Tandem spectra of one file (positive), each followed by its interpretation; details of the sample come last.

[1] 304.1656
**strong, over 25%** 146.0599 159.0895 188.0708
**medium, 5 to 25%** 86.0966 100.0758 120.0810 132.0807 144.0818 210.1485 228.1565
[M+H]+ of C16H21N3O3; a weak lead is Val-trp, CC(C)C(N)C(=O)NC(Cc1c[nH]c2ccccc12)C(=O)O or something close to it. Likely class: Carboxylic acids and derivatives. RT = 2.8 min.
Possible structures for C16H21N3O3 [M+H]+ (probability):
  Val-trp, CC(C)C(N)C(=O)NC(Cc1c[nH]c2ccccc12)C(=O)O (0.59)
  2-(2-aminopentanoylamino)-3-(1H-indol-3-yl)propanoic acid, CCCC(N)C(=O)NC(Cc1c[nH]c2ccccc12)C(=O)O (0.07)
  tryptophylvaline, CC(C)C(NC(=O)C(N)Cc1c[nH]c2ccccc12)C(=O)O (0.04)
  not listed (0.30)
Fragment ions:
  210.1485 C12H20NO2+ loss of C4H2N2O
  188.0708 C11H10NO2+
  146.0599 C9H8NO+
  144.0818 C10H10N+
  132.0807 C9H10N+
  120.0810 C8H10N+
  100.0758 C5H10NO+
  86.0966 C5H12N+

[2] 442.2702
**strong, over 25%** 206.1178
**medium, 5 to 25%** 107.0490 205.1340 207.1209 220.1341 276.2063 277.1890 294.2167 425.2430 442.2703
Likely formula C25H35N3O4 ([M+H]+, ion C25H36N3O4+). Likely class: Phenols. RT = 3.2 min.
Possible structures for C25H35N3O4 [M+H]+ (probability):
  NCCCCN(CCCNC(=O)CCc1ccc(O)cc1)C(=O)CCc1ccc(O)cc1 (in silico) (0.11)
  O=C(CCc1ccc(O)cc1)NCCCCNCCCNC(=O)CCc1ccc(O)cc1 (in silico) (0.05)
  not listed (0.84)
Fragment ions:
  442.2703 C25H36N3O4+ (precursor)
  425.2430 C25H33N2O4+ loss of NH3
  276.2063 C16H26N3O+
  220.1341 C13H18NO2+
  206.1178 C12H16NO2+
  205.1340 C12H17N2O+
  107.0490 C7H7O+

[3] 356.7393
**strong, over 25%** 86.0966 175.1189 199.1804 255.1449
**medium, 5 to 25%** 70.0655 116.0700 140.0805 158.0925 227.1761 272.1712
Fragments with one fitting formula: 86.0966 C5H12N+, 70.0655 C4H8N+. Possible markers: 86.0966 (leucine or isoleucine immonium), 70.0655 (proline immonium). No formula scored well. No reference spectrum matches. RT = 3.1 min

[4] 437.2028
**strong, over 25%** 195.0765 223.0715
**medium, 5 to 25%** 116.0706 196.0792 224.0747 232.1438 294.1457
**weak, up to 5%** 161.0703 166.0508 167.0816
Tentative composition C20H29N4O7+. RT = 2.7 min.
Fragment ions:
  294.1457 C14H20N3O4+
  232.1438 C13H18N3O+
  223.0715 C10H11N2O4+
  195.0765 C9H11N2O3+
  166.0508 C8H8NO3+
  116.0706 C5H10NO2+

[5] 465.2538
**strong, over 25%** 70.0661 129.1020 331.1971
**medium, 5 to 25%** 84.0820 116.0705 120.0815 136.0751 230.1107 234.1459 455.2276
Fragments with one fitting formula: 129.1020 C6H13N2O+, 116.0705 C5H10NO2+. No formula scored well. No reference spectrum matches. RT = 2.7 min

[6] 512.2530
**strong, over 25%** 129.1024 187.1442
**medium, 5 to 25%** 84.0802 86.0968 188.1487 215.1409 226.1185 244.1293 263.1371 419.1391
Fragments with one fitting formula: 129.1024 C6H13N2O+, 86.0968 C5H12N+. No formula scored well. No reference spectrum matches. RT = 3.0 min

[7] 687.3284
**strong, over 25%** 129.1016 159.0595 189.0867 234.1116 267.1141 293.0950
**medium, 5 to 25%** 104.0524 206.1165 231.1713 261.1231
No formula scored well. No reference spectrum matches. RT = 3.3 min

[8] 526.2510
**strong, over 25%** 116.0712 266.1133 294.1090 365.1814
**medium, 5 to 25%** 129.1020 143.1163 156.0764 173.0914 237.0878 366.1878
Fragments with one fitting formula: 156.0764 C6H10N3O2+, 129.1020 C6H13N2O+. No formula scored well. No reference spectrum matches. RT = 2.8 min

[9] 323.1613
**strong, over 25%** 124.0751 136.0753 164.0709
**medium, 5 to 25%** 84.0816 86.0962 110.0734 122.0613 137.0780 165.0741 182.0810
Tentative composition C16H23N2O5+. RT = 3.3 min.
Fragment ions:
  182.0810 C9H12NO3+
  164.0709 C9H10NO2+
  136.0753 C8H10NO+
  124.0751 C7H10NO+
  86.0962 C5H12N+
  84.0816 C5H10N+

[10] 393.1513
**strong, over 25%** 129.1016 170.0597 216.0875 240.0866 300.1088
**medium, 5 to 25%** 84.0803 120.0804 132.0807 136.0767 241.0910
[M+H]+ of C16H20N6O6; best candidate, uncertain: COC(=O)NC(C(=O)OC)C(O)Cc1c(C)nc2n(C)c3nc[nH]c3c(=O)n12. RT = 3.0 min.
Possible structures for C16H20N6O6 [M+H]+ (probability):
  COC(=O)NC(C(=O)OC)C(O)Cc1c(C)nc2n(C)c3nc[nH]c3c(=O)n12 (0.52)
  not listed (0.48)
Fragment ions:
  300.1088 C14H14N5O3+ loss of C2H7NO3
  240.0866 C11H14NO5+
  170.0597 C11H8NO+
  136.0767 C8H10NO+
  132.0807 C9H10N+
  129.1016 C6H13N2O+
  120.0804 C8H10N+
  84.0803 C5H10N+

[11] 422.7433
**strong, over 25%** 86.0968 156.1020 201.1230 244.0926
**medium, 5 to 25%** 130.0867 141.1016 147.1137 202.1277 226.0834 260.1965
Fragments with one fitting formula: 156.1020 C8H14NO2+, 130.0867 C6H12NO2+, 86.0968 C5H12N+. Possible markers: 86.0968 (leucine or isoleucine immonium). No formula scored well. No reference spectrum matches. RT = 3.4 min

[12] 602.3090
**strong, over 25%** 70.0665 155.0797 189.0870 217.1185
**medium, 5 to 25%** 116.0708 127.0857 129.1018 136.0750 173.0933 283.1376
Fragments with one fitting formula: 116.0708 C5H10NO2+. No formula scored well. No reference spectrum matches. RT = 3.1 min

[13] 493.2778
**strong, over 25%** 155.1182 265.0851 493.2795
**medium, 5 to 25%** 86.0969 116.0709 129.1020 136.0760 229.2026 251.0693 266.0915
Tentative composition C23H37N6O6+. This ion alone may not settle the call. RT = 3.1 min.
Fragment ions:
  493.2795 C23H37N6O6+ (precursor)
  266.0915 C13H10N6O+•
  265.0851 C15H11N3O2+•
  251.0693 C14H9N3O2+•
  229.2026 C11H25N4O+
  155.1182 C8H15N2O+
  136.0760 C8H10NO+
  129.1020 C6H13N2O+
  116.0709 C5H10NO2+
  86.0969 C5H12N+

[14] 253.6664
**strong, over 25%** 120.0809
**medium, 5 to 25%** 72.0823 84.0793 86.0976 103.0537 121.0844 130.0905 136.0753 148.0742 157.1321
No formula scored well. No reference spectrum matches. RT = 2.8 min

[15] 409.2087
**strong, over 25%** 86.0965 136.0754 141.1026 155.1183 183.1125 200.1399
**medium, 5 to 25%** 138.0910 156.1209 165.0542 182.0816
[M+H]+ of C19H28N4O6; a weak lead is Asn-Leu-Tyr, CC(C)CC(NC(=O)C(N)CC(N)=O)C(=O)NC(Cc1ccc(O)cc1)C(=O)O or something close to it. Likely class: Polypeptides. RT = 2.8 min.
Possible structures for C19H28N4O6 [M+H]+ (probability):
  Asn-Leu-Tyr, CC(C)CC(NC(=O)C(N)CC(N)=O)C(=O)NC(Cc1ccc(O)cc1)C(=O)O (0.42)
  Asn-Ile-Tyr, CCC(C)C(NC(=O)C(N)CC(N)=O)C(=O)NC(Cc1ccc(O)cc1)C(=O)O (0.10)
  not listed (0.48)
Fragment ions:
  200.1399 C9H18N3O2+
  183.1125 C9H15N2O2+
  182.0816 C9H12NO3+
  165.0542 C9H9O3+
  155.1183 C8H15N2O+
  141.1026 C7H13N2O+
  138.0910 C8H12NO+
  136.0754 C8H10NO+
  86.0965 C5H12N+

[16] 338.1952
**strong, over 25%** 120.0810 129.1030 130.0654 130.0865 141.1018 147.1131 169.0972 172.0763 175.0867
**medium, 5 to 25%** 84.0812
Fragments with one fitting formula: 147.1131 C6H15N2O2+, 130.0865 C6H12NO2+, 130.0654 C9H8N+, 120.0810 C8H10N+, 84.0812 C5H10N+. Possible markers: 130.0654 (indole methylene), 120.0810 (phenylalanine immonium), 84.0812 (lysine or pipecolate immonium). No formula scored well. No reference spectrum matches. RT = 2.9 min

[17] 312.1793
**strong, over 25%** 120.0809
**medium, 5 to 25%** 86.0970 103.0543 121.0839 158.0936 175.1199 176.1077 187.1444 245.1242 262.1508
Fragments with one fitting formula: 120.0809 C8H10N+, 103.0543 C8H7+. Possible markers: 120.0809 (phenylalanine immonium). No formula scored well. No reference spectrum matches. RT = 2.8 min

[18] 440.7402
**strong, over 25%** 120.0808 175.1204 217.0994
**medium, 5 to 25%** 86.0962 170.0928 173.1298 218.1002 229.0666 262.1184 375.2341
Fragments with one fitting formula: 170.0928 C7H12N3O2+, 120.0808 C8H10N+, 86.0962 C5H12N+. Possible markers: 120.0808 (phenylalanine immonium). No formula scored well. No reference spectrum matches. RT = 3.5 min

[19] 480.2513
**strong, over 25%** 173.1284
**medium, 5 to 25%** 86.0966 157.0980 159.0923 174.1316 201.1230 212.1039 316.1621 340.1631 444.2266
Fragments with one fitting formula: 173.1284 C8H17N2O2+, 86.0966 C5H12N+. Possible markers: 86.0966 (leucine or isoleucine immonium). No formula scored well. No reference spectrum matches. RT = 3.0 min

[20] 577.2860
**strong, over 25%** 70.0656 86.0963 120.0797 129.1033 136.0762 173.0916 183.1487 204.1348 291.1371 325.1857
Fragments with one fitting formula: 136.0762 C8H10NO+, 86.0963 C5H12N+, 70.0656 C4H8N+. Possible markers: 136.0762 (tyrosine immonium), 86.0963 (leucine or isoleucine immonium), 70.0656 (proline immonium). No formula scored well. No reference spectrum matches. RT = 3.0 min

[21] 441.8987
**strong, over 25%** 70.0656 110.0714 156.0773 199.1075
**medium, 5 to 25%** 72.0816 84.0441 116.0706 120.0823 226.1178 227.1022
Fragments with one fitting formula: 156.0773 C6H10N3O2+, 116.0706 C5H10NO2+, 110.0714 C5H8N3+, 84.0441 C4H6NO+, 70.0656 C4H8N+. Possible markers: 110.0714 (histidine immonium), 70.0656 (proline immonium). No formula scored well. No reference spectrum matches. RT = 2.9 min

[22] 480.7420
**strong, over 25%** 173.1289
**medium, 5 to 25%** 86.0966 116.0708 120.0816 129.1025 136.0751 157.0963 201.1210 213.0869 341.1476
Fragments with one fitting formula: 173.1289 C8H17N2O2+, 129.1025 C6H13N2O+, 116.0708 C5H10NO2+, 86.0966 C5H12N+. Possible markers: 86.0966 (leucine or isoleucine immonium). No formula scored well. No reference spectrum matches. RT = 3.1 min

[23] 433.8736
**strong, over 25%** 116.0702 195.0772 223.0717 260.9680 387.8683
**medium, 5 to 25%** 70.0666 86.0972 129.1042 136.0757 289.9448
Precursor loses CH2O2 to 387.8683. Fragments with one fitting formula: 136.0757 C8H10NO+, 116.0702 C5H10NO2+. No formula scored well. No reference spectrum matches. RT = 2.8 min

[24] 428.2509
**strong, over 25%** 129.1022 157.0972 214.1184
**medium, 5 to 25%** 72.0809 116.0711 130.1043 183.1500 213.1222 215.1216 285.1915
[M+H]+ of C19H33N5O6; a weak lead is CC(C)C(NC(=O)CN)C(=O)NCC(=O)NC(C(=O)N1CCCC1C(=O)O)C(C)C or something close to it. Likely class: Polypeptides. RT = 2.9 min.
Possible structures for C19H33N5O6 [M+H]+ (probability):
  CC(C)C(NC(=O)CN)C(=O)NCC(=O)NC(C(=O)N1CCCC1C(=O)O)C(C)C (0.59)
  not listed (0.41)
Fragment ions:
  285.1915 C13H25N4O3+
  214.1184 C9H16N3O3+
  183.1500 C10H19N2O+
  157.0972 C7H13N2O2+
  129.1022 C6H13N2O+
  116.0711 C5H10NO2+
  72.0809 C4H10N+

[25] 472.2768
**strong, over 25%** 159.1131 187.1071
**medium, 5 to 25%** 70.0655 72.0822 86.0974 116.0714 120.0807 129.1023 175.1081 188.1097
Tentative composition C21H38N5O7+. RT = 2.7 min.
Fragment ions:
  187.1071 C8H15N2O3+
  175.1081 C7H15N2O3+
  159.1131 C7H15N2O2+
  129.1023 C6H13N2O+
  120.0807 C8H10N+
  116.0714 C5H10NO2+
  86.0974 C5H12N+
  70.0655 C4H8N+

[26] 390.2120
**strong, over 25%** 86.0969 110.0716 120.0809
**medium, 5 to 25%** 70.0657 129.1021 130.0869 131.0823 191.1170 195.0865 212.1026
Fragments with one fitting formula: 129.1021 C6H13N2O+, 120.0809 C8H10N+, 110.0716 C5H8N3+, 86.0969 C5H12N+, 70.0657 C4H8N+. Possible markers: 120.0809 (phenylalanine immonium), 110.0716 (histidine immonium), 86.0969 (leucine or isoleucine immonium). No formula scored well. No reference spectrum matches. RT = 3.4 min

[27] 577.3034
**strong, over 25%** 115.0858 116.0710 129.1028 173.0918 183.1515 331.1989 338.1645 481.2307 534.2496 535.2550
Fragments with one fitting formula: 173.0918 C7H13N2O3+, 129.1028 C6H13N2O+, 116.0710 C5H10NO2+. No formula scored well. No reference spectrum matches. RT = 2.8 min

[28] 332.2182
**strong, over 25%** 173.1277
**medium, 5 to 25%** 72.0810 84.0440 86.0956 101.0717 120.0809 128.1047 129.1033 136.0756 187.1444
Likely formula C15H29N3O5 ([M+H]+, ion C15H30N3O5+). Likely class: Carboxylic acids and derivatives. A better scan would help confirm this. RT = 2.7 min.
Possible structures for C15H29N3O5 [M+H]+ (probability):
  Ser-Leu-Leu, CC(C)CC(NC(=O)C(CC(C)C)NC(=O)C(N)CO)C(=O)O (0.06)
  Ser-Leu-Ile, CCC(C)C(NC(=O)C(CC(C)C)NC(=O)C(N)CO)C(=O)O (0.04)
  Ser-Ile-Ile, CCC(C)C(NC(=O)C(NC(=O)C(N)CO)C(C)CC)C(=O)O (0.04)
  Ser-Ile-Leu, CCC(C)C(NC(=O)C(N)CO)C(=O)NC(CC(C)C)C(=O)O (0.03)
  not listed (0.83)
Fragment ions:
  187.1444 C9H19N2O2+
  173.1277 C8H17N2O2+
  136.0756 C8H10NO+
  129.1033 C6H13N2O+
  120.0809 C8H10N+
  101.0717 C4H9N2O+
  86.0956 C5H12N+
  84.0440 C4H6NO+
  72.0810 C4H10N+

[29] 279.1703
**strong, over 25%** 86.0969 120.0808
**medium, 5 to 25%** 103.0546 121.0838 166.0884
[M+H]+ of C15H22N2O3; a weak lead is H-Phe-Leu-OH, CC(C)CC(NC(=O)C(N)Cc1ccccc1)C(=O)O or something close to it. Likely class: Carboxylic acids and derivatives. RT = 3.2 min.
Fragment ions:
  120.0808 C8H10N+
  103.0546 C8H7+
  86.0969 C5H12N+

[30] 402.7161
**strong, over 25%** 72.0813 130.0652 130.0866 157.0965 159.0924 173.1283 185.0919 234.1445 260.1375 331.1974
Fragments with one fitting formula: 173.1283 C8H17N2O2+, 130.0866 C6H12NO2+, 130.0652 C9H8N+, 72.0813 C4H10N+. Possible markers: 130.0652 (indole methylene). No formula scored well. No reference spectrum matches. RT = 2.8 min

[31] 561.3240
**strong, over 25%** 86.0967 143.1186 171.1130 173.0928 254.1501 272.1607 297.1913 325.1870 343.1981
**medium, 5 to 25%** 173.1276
Tentative composition C24H45N6O9+. RT = 3.1 min.
Fragment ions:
  343.1981 C15H27N4O5+
  297.1913 C13H29O7+
  272.1607 C12H22N3O4+
  254.1501 C12H20N3O3+
  173.0928 C7H13N2O3+
  171.1130 C8H15N2O2+
  143.1186 C7H15N2O+
  86.0967 C5H12N+

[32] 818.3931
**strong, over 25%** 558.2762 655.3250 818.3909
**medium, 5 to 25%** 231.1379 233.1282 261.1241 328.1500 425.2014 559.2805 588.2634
Tentative composition C38H56N7O13+. RT = 2.6 min.
Fragment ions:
  818.3909 C38H56N7O13+ (precursor)
  588.2634 C23H38N7O11+
  558.2762 C24H40N5O10+
  328.1500 C14H22N3O6+
  261.1241 C14H17N2O3+
  233.1282 C13H17N2O2+
  231.1379 C15H19O2+

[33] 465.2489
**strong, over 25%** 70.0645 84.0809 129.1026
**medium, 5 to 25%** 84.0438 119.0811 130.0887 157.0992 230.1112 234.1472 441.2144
Fragments with one fitting formula: 129.1026 C6H13N2O+, 119.0811 C4H11N2O2+, 84.0809 C5H10N+. Possible markers: 84.0809 (lysine or pipecolate immonium). No formula scored well. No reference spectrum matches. RT = 2.7 min

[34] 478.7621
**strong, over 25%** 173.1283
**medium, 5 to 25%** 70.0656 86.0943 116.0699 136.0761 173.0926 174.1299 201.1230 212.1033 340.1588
Fragments with one fitting formula: 173.1283 C8H17N2O2+, 173.0926 C7H13N2O3+, 136.0761 C8H10NO+, 70.0656 C4H8N+. Possible markers: 136.0761 (tyrosine immonium), 70.0656 (proline immonium). No formula scored well. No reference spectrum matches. RT = 3.0 min

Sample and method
Source: Acinonyx jubatus
Mass spectrometer: maXis
Health: healthy
Method: C18 positive ESI maXis
Material: feces
Time: DAY 74
Data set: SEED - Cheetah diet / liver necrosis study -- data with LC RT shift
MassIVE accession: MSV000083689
